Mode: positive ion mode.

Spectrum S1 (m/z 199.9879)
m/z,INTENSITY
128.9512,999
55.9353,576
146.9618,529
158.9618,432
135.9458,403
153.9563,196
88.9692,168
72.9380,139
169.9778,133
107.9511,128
Likely inorganic or metal-containing ion. Confidence 0.80. Eluted at 146 s.

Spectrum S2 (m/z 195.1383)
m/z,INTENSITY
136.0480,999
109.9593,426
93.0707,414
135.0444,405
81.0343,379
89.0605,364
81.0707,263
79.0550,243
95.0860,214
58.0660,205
Low-mass fragments fit 95.0860 C7H11+, 93.0707 C7H9+, 89.0605 C4H9O2+, 81.0707 C6H9+, 81.0343 C5H5O+, 79.0550 C6H7+, 58.0660 C3H8N+. Commonly read as 89.0605 (polyethylene glycol unit), though other structures fit. Formula: undetermined. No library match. Eluted at 136 s.

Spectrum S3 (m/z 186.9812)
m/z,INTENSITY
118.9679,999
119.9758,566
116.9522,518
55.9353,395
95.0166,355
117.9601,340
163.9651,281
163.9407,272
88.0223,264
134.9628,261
Likely inorganic or metal-containing ion. Confidence 0.80. Eluted at 147 s.

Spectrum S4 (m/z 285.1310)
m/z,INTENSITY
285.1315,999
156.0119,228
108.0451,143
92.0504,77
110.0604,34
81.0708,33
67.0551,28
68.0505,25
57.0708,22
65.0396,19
Low-mass fragments fit 110.0604 C6H8NO+, 108.0451 C6H6NO+, 81.0708 C6H9+, 68.0505 C4H6N+, 67.0551 C5H7+, 57.0708 C4H9+. Formula: undetermined. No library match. Eluted at 143 s.

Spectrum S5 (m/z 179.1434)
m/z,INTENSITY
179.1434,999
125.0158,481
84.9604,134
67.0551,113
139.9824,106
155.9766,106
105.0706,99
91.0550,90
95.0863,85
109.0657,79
The ion is C12H19O+. Eluted at 139 s.

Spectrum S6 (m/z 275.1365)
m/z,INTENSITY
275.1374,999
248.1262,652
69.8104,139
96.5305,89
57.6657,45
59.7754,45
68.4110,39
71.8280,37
Best ion formula, uncertain: C13H20N2NaO3+. A better scan would help confirm this. Eluted at 145 s.

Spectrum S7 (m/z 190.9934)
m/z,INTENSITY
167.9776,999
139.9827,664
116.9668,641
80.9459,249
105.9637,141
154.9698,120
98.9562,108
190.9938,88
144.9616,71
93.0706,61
Likely inorganic or metal-containing ion. Confidence 0.80. Eluted at 138 s.

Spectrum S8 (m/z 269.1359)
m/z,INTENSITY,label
269.1365,999,C12H22NaO5+ (precursor)
251.2010,180,
81.0707,126,C6H9+
95.0864,117,C7H11+
57.0708,97,C4H9+
71.0863,87,C5H11+
67.0551,83,C5H7+
69.0708,74,C5H9+
93.0706,62,C7H9+
79.0551,59,C6H7+
The ion is C12H22NaO5+. This ion alone may not settle the call. Confidence 0.92. Eluted at 146 s.

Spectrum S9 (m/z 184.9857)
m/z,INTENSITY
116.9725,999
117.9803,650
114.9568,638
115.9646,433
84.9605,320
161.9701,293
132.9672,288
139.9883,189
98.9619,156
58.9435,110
Likely inorganic or metal-containing ion. Confidence 0.80. Eluted at 147 s.

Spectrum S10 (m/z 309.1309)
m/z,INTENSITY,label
309.1317,999,C14H22NaO6+ (precursor)
59.0501,114,C3H7O+
245.0708,77,
81.0707,53,C6H9+
263.0825,49,
134.0316,35,
67.0552,31,C5H7+
97.8554,31,
Best ion formula, uncertain: C14H22NaO6+. This ion alone may not settle the call. Confidence 0.71. Eluted at 145 s.

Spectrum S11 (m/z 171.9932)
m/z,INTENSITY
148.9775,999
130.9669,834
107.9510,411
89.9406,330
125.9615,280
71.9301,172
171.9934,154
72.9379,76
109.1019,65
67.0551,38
Likely inorganic or metal-containing ion. Confidence 0.80. Eluted at 143 s.

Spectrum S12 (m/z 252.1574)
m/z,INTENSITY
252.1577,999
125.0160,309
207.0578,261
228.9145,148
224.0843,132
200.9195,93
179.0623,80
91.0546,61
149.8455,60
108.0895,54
The ion is C12H23NNaO3+. This ion alone may not settle the call. Eluted at 140 s.

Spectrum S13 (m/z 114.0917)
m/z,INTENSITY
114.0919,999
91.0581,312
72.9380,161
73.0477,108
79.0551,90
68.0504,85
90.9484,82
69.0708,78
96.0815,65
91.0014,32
C6H12NO+; most likely C6H11NO as [M+H]+. No structure assigned. Eluted at 140 s.

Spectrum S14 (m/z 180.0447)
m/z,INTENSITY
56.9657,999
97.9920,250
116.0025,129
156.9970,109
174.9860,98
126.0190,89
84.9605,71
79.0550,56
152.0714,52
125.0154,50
Probably not a sample metabolite as such: calcium adduct ion, CaC6H10N3O+. Confidence 0.59. Eluted at 137 s.

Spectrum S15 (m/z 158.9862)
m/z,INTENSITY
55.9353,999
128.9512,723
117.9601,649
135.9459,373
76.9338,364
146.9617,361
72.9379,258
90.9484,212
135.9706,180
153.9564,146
Likely inorganic or metal-containing ion. Confidence 0.80. Eluted at 145 s.

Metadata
Instrument: Q Exactive Plus
This injection: run type: blank; method: C8 reverse phase, positive polarity, ddMS2, Q Exactive Plus
Title: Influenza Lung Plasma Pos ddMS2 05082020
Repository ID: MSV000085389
